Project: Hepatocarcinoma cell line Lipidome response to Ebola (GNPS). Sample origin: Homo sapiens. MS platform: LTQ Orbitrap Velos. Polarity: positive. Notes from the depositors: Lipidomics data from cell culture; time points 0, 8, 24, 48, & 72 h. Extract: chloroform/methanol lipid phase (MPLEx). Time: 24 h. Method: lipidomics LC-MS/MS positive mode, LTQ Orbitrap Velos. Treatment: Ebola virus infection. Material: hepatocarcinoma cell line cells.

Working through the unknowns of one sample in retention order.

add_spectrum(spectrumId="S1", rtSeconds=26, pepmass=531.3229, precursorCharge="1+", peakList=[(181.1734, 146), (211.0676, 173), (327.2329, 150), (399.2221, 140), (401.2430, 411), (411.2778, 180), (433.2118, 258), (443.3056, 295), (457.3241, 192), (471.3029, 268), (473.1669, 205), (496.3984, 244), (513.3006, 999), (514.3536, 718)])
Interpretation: Mass differences fit C2H4O2 to 471.3029, C2H2O3 to 457.3241. No confident formula. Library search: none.

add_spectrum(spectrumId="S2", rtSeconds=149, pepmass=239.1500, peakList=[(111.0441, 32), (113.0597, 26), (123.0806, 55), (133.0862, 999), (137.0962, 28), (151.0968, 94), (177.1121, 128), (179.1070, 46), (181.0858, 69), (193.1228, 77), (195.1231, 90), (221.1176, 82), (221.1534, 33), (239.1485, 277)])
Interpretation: Likely pentaethylene glycol, OCCOCCOCCOCCOCCO (C10H22O6, [M+H]+). Likely class: Organooxygen compounds. Estimated probability 0.89.
Peak formulas, by exact mass: 123.0806: C8H11O+ | 133.0862: C6H13O3+ (piece *CCOCCOCCO) | 151.0968: C6H15O4+ (piece *OCCOCCOCCO) | 177.1121: C8H17O4+ (piece *CCOCCOCCOCCO) | 195.1231: C8H19O5+ | 239.1485: C10H23O6+ precursor
Structure candidates for C10H22O6 [M+H]+, most likely first: pentaethylene glycol, OCCOCCOCCOCCOCCO: 89% | something else: 11%

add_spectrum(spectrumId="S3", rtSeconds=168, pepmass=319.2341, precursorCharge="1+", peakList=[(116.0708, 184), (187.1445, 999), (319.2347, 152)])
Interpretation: C14H31N4O4+; most likely C14H30N4O4 as [M+H]+. No structure assigned. Estimated probability 0.86.
Peak formulas, by exact mass: 116.0708: C5H10NO2+ | 187.1445: C9H19N2O2+ | 319.2347: C14H31N4O4+ precursor
Structure candidates for C14H30N4O4 [M+H]+, most likely first: COC(=O)NCCCNCCCCNCCCNC(=O)OC (in silico): 20% | something else: 80%

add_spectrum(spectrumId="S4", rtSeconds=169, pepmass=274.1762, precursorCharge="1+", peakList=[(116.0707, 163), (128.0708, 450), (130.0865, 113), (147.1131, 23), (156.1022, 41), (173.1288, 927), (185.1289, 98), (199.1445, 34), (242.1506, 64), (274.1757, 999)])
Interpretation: Tentative composition C12H24N3O4+. Estimated probability 0.80.
Peak formulas, by exact mass: 116.0707: C5H10NO2+ | 128.0708: C6H10NO2+ | 130.0865: C6H12NO2+ | 156.1022: C8H14NO2+ | 173.1288: C8H17N2O2+ | 185.1289: C9H17N2O2+ | 242.1506: C11H20N3O3+ | 274.1757: C12H24N3O4+ precursor

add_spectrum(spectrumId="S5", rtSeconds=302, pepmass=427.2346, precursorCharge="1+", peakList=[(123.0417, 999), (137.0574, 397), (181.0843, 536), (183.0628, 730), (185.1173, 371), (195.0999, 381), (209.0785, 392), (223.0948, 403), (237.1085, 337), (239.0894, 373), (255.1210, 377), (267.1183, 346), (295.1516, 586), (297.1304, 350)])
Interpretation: No confident formula. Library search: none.

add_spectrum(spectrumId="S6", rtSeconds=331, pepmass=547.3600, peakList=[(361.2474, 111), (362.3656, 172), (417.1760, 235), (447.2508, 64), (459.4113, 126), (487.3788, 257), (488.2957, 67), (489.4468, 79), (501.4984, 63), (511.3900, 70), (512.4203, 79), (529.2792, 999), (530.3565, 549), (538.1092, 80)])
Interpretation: Tentative composition C30H52NaO7+. Much of the strong signal is not assigned to this ion.

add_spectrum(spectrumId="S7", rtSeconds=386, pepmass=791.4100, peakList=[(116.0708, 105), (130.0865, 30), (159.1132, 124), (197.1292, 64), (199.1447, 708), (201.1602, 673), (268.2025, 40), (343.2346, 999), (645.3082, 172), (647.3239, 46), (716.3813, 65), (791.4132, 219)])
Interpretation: Low-mass fragments fit 159.1132 C7H15N2O2+, 116.0708 C5H10NO2+. No confident formula. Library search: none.

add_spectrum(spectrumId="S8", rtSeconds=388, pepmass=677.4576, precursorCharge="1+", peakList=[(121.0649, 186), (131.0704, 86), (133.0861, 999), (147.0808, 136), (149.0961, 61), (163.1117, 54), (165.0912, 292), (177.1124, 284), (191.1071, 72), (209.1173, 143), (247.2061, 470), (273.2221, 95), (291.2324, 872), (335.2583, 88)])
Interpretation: Low-mass fragments fit 163.1117 C11H15O+, 149.0961 C10H13O+, 133.0861 C6H13O3+, 131.0704 C6H11O3+, 121.0649 C8H9O+. Possible markers: 133.0861 (polyethylene glycol unit). Ranked ion formulas (unconfirmed): C34H65N2O11+ 0.43. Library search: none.
